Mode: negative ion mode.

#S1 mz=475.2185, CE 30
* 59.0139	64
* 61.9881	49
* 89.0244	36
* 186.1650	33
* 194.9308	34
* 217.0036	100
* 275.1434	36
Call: Ion formula probably C22H35O11-. Another ion of the same compound would help confirm this. Some main peaks are unassigned, so the spectrum may be mixed. The spectrum may be mixed. Retention time: 1720 s.

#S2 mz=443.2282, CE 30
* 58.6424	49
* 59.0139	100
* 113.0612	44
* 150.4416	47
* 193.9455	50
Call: Ion formula probably C22H35O9-. Another ion of the same compound would help confirm this. Some main peaks are unassigned, so the spectrum may be mixed. The spectrum may be mixed. Retention time: 1725 s.

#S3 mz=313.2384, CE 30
* 59.0139	100 (C2H3O2-)
* 255.9431	25
* 313.2401	49 (C18H33O4- (precursor))
Call: Composition C18H33O4-; not identified further. This scan alone may not settle the call. Estimated probability 0.93. The spectrum may be mixed. Retention time: 1725 s.

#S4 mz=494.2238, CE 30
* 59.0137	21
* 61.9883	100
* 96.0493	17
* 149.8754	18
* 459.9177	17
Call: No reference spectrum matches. Tentative formulas, best first: C21H36NO12- 0.56. Retention time: 1727 s.

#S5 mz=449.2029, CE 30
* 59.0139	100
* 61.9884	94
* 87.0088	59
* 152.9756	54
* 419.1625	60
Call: Ion formula probably C20H33O11-. Another ion of the same compound would help confirm this. Some main peaks are unassigned, so the spectrum may be mixed. The spectrum may be mixed. Retention time: 1734 s.

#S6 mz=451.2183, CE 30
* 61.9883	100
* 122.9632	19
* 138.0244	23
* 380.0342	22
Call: Ion formula probably C20H35O11-. Another ion of the same compound would help confirm this. Some main peaks are unassigned, so the spectrum may be mixed. Retention time: 1746 s.

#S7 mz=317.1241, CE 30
* 57.0347	22 (C3H5O-)
* 59.0138	100 (C2H3O2-)
* 83.9241	12
* 87.0090	26 (C3H3O3-)
* 99.0453	47 (C5H7O2-)
* 118.1449	15
* 129.8471	12
* 129.8606	12
* 137.0947	12
* 234.9743	20
* 235.9472	12
* 235.9746	33
* 257.1385	17
* 272.9031	14
Call: Ion formula probably C14H21O8-. This scan alone may not settle the call. Estimated probability 0.83. The spectrum may be mixed. Retention time: 1748 s.

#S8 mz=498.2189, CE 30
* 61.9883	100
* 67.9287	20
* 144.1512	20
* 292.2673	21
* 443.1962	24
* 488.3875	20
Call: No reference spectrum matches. Tentative formulas, best first: C20H36NO13- 0.12. Retention time: 1750 s.

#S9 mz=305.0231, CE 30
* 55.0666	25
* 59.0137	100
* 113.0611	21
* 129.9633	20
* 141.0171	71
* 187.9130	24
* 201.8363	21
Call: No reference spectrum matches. No confident formula. The spectrum may be mixed. Retention time: 1753 s.

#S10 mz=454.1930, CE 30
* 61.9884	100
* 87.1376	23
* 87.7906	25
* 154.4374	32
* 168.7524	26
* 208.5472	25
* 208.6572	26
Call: Ion formula probably C18H32NO12-. This scan alone may not settle the call. Some main peaks are unassigned, so the spectrum may be mixed. Retention time: 1753 s.

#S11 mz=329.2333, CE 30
* 59.0139	100 (C2H3O2-)
* 87.0086	23 (C3H3O3-)
* 127.8304	18
* 143.0717	38 (C7H11O3- (loss of C11H22O2))
* 220.1446	24
* 254.1975	21
* 288.7593	22
Call: Ion formula probably C18H33O5-. Estimated probability 0.57. The spectrum may be mixed. Retention time: 1753 s.

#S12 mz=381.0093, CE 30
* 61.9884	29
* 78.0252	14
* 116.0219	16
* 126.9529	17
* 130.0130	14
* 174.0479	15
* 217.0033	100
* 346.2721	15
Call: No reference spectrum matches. Tentative formulas, best first: C10H14N4O6PS2- 0.21. The spectrum may be mixed. Retention time: 1763 s.

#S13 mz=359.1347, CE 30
* 59.0138	100 (C2H3O2-)
* 87.0093	18 (C3H3O3-)
* 247.7823	15
* 280.1807	14
* 326.1750	14
Call: Ion formula probably C16H23O9-. Estimated probability 0.85. The spectrum may be mixed. Retention time: 1771 s.

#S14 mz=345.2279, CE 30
* 50.9897	21
* 59.0139	100 (C2H3O2-)
* 87.0091	40 (C3H3O3-)
* 99.0456	19 (C5H7O2-)
* 113.0614	18 (C6H9O2-)
* 334.7509	18
Call: Ion formula probably C18H33O6-. Estimated probability 0.85. The spectrum may be mixed. Retention time: 1774 s.

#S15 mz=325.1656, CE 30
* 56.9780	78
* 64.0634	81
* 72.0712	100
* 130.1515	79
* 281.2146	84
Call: Ion formula probably C17H25O6-. Another ion of the same compound would help confirm this. Some main peaks are unassigned, so the spectrum may be mixed. The spectrum may be mixed. Retention time: 1783 s.

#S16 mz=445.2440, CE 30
* 59.0139	100 (C2H3O2-)
* 106.4154	29
* 157.9958	27
* 349.4260	28
Call: Ion formula probably C22H37O9-. Another ion of the same compound would help confirm this. Estimated probability 0.78. The spectrum may be mixed. Retention time: 1800 s.

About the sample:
Source: Caenorhabditis elegans
Mass spectrometer: Thermo Orbitrap ID-X Tribrid
Run details: time: day 1 adult; genotype: osm-8(dr170) mutant; medium: NGM plates with OP50, 51 mM NaCl; method: negative mode lipidomics, C18; material: whole worms (day 1 adults); sample source: C.Elegans tissue
Title: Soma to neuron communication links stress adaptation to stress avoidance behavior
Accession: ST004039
